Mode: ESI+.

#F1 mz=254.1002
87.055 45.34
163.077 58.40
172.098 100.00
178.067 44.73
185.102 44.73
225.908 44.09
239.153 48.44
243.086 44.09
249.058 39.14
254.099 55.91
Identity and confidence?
Ion formula probably C10H17NNaO5+. A better scan would help confirm this. Some main peaks are unassigned, so the spectrum may be mixed. tR 4.7 min.

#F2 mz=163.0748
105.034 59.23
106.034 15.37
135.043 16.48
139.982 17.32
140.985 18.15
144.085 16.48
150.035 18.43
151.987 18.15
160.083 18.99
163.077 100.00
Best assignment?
Ion formula probably C10H11O2+. A better scan would help confirm this. tR 4.7 min.

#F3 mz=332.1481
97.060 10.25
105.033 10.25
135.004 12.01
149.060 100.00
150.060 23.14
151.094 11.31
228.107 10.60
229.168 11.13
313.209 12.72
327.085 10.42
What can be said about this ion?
Ion formula probably C18H22NO5+. A better scan would help confirm this. tR 4.7 min.

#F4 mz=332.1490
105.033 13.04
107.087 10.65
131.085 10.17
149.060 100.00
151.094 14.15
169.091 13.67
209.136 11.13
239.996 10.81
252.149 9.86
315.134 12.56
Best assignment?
Ion formula probably C18H22NO5+. A better scan would help confirm this. Confidence 0.75. tR 4.7 min.
Peak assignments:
149.060 = C9H9O2+
131.085 = C10H11+
107.087 = C8H11+
105.033 = C7H5O+

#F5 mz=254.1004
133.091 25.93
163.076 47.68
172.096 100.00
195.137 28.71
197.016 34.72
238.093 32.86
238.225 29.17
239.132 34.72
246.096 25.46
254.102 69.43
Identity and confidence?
Ion formula probably C10H17NNaO5+. A better scan would help confirm this. Some main peaks are unassigned, so the spectrum may be mixed. tR 4.7 min.

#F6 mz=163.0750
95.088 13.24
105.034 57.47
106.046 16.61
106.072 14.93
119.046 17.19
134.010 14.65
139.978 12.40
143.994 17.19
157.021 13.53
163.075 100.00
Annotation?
The ion is C10H11O2+. A better scan would help confirm this. tR 4.8 min.

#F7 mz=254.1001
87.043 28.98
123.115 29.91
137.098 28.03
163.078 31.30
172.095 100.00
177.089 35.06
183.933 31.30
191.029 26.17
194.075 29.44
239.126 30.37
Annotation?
Small ions: 87.043 C4H7O2+. tR 4.8 min.

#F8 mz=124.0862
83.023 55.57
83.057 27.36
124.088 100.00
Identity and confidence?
Ion formula probably C6H10N3+. A better scan would help confirm this. tR 4.8 min.

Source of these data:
Organism: Homo sapiens
Mass spectrometer: maXis (Bruker Daltonics maXis series)
Preparation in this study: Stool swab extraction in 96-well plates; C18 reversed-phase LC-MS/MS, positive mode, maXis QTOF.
Sample: material: human stool
Data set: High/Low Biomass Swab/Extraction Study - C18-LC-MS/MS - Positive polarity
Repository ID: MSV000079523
